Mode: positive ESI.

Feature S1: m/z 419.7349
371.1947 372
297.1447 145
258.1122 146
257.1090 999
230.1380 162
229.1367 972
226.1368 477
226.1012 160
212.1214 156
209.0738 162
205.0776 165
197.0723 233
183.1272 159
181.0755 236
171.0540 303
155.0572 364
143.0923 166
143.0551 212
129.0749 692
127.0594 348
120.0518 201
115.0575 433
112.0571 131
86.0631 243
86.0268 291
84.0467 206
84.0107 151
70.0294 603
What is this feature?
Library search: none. No formula scored well. Small ions: 143.0923 C5H11N4O+. Elutes at 142 s.

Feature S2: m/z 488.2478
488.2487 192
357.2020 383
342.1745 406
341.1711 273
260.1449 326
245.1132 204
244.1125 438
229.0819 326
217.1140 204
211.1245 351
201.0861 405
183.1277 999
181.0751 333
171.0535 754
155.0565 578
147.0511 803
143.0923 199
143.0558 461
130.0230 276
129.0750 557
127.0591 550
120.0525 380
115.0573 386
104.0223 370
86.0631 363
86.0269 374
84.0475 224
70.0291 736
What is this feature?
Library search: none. No formula scored well. Small ions: 143.0923 C5H11N4O+, 70.0291 C3H4NO+. Elutes at 143 s.

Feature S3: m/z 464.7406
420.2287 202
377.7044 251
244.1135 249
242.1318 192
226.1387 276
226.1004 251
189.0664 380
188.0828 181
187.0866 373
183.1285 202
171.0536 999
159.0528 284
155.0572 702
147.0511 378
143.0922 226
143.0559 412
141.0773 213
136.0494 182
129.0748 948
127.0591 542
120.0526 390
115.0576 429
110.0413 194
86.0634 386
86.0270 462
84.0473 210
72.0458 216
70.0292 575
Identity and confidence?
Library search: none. No formula scored well. Small ions: 143.0922 C5H11N4O+, 141.0773 C5H9N4O+, 70.0292 C3H4NO+. Elutes at 151 s.

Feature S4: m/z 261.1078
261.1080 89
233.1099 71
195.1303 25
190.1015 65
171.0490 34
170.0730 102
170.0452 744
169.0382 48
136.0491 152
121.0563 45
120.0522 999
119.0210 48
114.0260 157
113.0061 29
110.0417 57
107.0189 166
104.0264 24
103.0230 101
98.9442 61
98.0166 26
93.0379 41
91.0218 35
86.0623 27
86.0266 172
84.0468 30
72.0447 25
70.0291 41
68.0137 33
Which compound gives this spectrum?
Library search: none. No formula scored well. Precursor loses C3H9NO2 to 170.0452. Small ions: 170.0452 C7H8NO4+. Elutes at 151 s.

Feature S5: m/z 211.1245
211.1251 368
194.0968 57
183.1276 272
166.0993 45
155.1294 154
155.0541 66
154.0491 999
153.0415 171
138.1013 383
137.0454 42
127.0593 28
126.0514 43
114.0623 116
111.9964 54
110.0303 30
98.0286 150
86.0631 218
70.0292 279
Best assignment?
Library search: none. No formula scored well. Elutes at 156 s.

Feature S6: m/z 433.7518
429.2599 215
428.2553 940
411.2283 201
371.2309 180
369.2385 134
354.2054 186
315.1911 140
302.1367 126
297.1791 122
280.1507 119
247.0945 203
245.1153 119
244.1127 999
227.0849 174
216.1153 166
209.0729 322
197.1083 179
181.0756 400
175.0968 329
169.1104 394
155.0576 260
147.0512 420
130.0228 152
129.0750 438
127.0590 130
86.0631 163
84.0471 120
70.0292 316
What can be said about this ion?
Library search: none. No formula scored well. Small ions: 70.0292 C3H4NO+. Elutes at 162 s.

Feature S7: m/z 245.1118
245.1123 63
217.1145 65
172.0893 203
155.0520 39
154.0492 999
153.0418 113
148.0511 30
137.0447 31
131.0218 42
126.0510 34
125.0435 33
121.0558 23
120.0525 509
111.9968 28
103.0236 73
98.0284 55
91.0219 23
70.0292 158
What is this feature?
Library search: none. No formula scored well. Precursor loses C3H9NO2 to 154.0492. Small ions: 70.0292 C3H4NO+. Elutes at 170 s.

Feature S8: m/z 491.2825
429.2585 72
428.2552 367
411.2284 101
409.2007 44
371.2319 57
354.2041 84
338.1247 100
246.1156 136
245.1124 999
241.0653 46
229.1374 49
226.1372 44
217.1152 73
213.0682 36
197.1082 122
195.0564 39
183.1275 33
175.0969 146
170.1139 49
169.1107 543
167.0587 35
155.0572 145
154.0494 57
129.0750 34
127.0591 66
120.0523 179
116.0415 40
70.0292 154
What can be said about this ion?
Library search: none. No formula scored well. Small ions: 154.0494 C7H8NO3+, 70.0292 C3H4NO+. Elutes at 174 s.

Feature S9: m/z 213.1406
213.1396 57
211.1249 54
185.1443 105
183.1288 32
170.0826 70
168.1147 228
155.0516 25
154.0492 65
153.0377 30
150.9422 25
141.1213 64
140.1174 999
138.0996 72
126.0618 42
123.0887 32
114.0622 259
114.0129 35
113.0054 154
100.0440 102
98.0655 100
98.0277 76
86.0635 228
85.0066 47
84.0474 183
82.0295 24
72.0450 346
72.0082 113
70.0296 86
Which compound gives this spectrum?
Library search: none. No formula scored well. Precursor loses CO to 185.1443. Elutes at 181 s.

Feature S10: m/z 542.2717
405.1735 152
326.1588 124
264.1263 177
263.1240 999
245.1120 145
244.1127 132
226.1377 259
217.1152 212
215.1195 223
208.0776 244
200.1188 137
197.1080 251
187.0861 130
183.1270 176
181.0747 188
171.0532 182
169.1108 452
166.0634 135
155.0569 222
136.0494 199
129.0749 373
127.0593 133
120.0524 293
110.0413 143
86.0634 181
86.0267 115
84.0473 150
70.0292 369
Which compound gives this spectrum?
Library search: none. No formula scored well. Small ions: 70.0292 C3H4NO+. Elutes at 184 s.

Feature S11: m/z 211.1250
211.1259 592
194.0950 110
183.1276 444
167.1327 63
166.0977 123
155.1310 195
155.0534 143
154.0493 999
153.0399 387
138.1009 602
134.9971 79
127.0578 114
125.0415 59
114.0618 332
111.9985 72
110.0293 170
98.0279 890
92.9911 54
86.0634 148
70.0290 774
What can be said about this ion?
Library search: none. No formula scored well. Elutes at 230 s.

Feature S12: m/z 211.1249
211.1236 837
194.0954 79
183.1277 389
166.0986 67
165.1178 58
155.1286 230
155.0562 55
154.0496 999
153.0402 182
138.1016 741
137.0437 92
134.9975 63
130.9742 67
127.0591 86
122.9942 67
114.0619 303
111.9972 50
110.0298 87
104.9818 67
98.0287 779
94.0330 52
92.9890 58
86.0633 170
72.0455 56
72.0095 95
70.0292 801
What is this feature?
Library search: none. No formula scored well. Elutes at 236 s.

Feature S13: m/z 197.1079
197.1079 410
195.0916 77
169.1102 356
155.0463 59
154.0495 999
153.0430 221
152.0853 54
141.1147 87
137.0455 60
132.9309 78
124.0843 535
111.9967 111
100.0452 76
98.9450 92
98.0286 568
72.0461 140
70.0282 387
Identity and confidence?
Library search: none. No formula scored well. Elutes at 236 s.

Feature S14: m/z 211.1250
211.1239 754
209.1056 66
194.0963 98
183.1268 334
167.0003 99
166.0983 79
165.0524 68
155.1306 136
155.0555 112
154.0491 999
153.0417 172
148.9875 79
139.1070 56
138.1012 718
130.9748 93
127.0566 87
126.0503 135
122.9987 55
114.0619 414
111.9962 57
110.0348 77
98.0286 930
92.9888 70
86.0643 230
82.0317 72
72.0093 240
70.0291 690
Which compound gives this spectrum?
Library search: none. No formula scored well. Elutes at 237 s.

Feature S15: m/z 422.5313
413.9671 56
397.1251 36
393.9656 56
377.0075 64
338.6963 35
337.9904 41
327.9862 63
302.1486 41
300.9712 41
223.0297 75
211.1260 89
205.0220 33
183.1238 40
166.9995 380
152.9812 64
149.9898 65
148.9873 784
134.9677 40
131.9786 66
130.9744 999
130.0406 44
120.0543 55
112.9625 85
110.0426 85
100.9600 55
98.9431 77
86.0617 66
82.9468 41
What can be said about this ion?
Likely inorganic or metal-containing ion. (p = 0.80). Elutes at 241 s.

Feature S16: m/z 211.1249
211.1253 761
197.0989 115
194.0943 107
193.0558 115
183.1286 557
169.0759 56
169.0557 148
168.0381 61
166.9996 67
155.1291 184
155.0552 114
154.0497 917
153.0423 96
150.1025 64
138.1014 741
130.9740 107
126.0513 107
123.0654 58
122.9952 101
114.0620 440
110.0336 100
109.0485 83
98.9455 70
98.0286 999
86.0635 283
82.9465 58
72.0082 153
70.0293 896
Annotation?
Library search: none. No formula scored well. Precursor loses CO to 183.1286. Elutes at 242 s.

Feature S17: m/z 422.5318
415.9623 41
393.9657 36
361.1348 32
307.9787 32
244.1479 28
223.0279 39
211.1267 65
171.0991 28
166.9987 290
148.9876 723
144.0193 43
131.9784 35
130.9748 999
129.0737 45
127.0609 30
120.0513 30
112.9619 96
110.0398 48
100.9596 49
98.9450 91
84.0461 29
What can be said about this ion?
Likely inorganic or metal-containing ion. (p = 0.80). Elutes at 246 s.

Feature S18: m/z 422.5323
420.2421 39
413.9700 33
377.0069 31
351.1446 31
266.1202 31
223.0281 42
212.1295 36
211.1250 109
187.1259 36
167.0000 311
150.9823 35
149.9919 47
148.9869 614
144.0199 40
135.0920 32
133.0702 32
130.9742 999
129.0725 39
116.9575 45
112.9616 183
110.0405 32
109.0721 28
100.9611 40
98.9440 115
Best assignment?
Likely inorganic or metal-containing ion. (p = 0.80). Elutes at 248 s.

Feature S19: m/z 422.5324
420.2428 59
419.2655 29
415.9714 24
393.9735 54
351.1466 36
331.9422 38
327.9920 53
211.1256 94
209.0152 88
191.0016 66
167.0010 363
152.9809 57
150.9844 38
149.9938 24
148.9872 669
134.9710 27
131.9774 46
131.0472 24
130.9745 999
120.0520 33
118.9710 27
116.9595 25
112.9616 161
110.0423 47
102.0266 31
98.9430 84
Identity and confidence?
Likely inorganic or metal-containing ion. (p = 0.80). Elutes at 253 s.

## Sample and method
Organism listed for the study: Skin microbe isolates
Acquired on: impact HD
Setting: human skin isolate
Extract: SPE HLB, 100% MeOH elution
Material: culture extract of skin isolate
Medium: TSB
Data set: Human Skin Microbiome Isolates
